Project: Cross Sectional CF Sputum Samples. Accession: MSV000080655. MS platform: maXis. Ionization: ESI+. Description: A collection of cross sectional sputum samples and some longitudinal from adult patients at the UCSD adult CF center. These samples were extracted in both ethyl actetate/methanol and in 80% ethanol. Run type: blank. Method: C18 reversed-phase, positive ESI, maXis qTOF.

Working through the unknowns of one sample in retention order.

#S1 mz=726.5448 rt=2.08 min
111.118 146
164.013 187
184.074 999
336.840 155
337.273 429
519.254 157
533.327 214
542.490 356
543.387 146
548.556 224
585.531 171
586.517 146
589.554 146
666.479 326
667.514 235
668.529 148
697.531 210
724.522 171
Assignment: Best ion formula, uncertain: C41H77NO7P+. This scan alone may not settle the call.

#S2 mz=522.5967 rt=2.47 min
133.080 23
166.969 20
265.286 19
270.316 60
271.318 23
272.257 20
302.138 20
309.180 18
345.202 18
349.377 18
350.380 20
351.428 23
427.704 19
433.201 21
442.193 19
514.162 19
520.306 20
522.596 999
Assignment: Best ion formula, uncertain: C36H76N+.

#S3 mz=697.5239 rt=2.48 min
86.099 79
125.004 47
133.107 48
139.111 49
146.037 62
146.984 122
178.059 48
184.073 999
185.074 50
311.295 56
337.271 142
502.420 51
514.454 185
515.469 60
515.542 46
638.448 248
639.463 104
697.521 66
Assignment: C39H74N2O6P+; most likely C39H73N2O6P as [M+H]+. No structure assigned.
Fragment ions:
- 697.521 = precursor
- 639.463 = C36H66NO6P+•
- 311.295 = C20H39O2+
- 146.984 = C4H4O4P+
- 139.111 = C9H15O+

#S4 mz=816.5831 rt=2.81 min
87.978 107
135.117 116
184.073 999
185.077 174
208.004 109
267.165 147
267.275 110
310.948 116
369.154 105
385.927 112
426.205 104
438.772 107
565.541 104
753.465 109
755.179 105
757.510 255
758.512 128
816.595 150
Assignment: Best ion formula, uncertain: C46H84NNaO7P+. Another ion of the same compound would help confirm this.
Fragment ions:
- 816.595 = precursor
- 757.510 = C43H75NaO7P+ loss of C3H9N
- 135.117 = C10H15+

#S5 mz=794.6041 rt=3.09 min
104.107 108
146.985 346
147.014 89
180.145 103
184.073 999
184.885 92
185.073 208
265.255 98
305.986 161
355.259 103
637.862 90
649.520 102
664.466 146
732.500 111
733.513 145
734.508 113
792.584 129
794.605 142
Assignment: Probably PC O-38:5, C46H84NO7P, as [M+H]+.
Fragment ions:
- 794.605 = precursor
- 664.466 = C38H67NO6P+
- 355.259 = C17H40O5P+
- 104.107 = C5H14NO+

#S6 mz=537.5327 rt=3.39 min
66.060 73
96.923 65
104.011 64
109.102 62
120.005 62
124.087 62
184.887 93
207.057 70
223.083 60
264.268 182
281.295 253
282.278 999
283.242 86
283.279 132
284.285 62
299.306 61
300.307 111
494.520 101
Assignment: C34H69N2O2+; most likely C34H68N2O2 as [M+H]+. No structure assigned. This scan alone may not settle the call.
Fragment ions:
- 299.306 = C18H39N2O+
- 283.242 = C21H31+
- 282.278 = C18H36NO+
- 281.295 = C18H37N2+
- 264.268 = C18H34N+
- 109.102 = C8H13+
Structure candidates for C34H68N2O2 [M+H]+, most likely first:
- 26% N-[2-(hexadecanoylamino)ethyl]hexadecanamide, CCCCCCCCCCCCCCCC(=O)NCCNC(=O)CCCCCCCCCCCCCCC
- 4% 2-hexyl-N-[2-(2-hexyldecanoylamino)ethyl]decanamide, CCCCCCCCC(CCCCCC)C(=O)NCCNC(=O)C(CCCCCC)CCCCCCCC
- 70% something else

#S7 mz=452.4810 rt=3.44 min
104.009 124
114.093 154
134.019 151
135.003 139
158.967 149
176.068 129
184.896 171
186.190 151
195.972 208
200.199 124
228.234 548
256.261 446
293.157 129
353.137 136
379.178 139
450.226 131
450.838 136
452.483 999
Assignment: Best ion formula, uncertain: C30H62NO+. Some main peaks are unassigned, so the spectrum may be mixed.

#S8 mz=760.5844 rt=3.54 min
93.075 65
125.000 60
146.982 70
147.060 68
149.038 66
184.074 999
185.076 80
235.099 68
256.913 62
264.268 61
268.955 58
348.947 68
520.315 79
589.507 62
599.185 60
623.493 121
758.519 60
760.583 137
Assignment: Probably PC 34:1, C42H82NO8P, as [M+H]+.
Fragment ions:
- 760.583 = precursor
- 264.268 = C18H34N+
- 125.000 = C2H6O4P+

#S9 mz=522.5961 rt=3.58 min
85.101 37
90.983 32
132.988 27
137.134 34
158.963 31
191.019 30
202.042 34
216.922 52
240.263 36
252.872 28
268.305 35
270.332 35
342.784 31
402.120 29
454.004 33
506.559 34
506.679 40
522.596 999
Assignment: Best ion formula, uncertain: C36H76N+.

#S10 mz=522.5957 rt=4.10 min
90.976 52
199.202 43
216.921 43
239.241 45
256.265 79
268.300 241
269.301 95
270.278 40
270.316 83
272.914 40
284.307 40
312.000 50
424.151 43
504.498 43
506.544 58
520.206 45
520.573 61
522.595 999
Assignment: Best ion formula, uncertain: C36H76N+.
